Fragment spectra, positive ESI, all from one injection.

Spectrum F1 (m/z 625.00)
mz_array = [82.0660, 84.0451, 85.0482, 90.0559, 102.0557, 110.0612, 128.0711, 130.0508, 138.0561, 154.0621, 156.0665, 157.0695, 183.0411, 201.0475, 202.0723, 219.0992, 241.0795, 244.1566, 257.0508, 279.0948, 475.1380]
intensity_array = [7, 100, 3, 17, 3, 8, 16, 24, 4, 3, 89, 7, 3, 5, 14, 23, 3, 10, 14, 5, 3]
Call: Reads as inorganic or metal-containing ion. A better scan would help confirm this. RT = 36 s

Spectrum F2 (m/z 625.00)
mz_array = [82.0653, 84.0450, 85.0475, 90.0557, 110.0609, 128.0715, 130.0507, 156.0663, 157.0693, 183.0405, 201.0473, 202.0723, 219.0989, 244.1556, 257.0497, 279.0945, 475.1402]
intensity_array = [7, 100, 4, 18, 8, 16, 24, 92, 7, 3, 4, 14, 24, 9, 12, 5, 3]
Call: Reads as inorganic or metal-containing ion. A better scan would help confirm this. RT = 36 s

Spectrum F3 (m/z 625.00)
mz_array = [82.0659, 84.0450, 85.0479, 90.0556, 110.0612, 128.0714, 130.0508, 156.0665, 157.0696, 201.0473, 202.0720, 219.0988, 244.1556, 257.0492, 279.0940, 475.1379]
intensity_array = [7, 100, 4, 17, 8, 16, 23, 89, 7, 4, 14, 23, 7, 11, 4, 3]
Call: Reads as inorganic or metal-containing ion. A better scan would help confirm this. RT = 36 s

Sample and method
Source given for the study: cover crops
Material: root exudate
Method: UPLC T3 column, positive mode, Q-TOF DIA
Setting: hydroponic
Dataset: CoverCrop RootExudates LCMS/MS DIA
MassIVE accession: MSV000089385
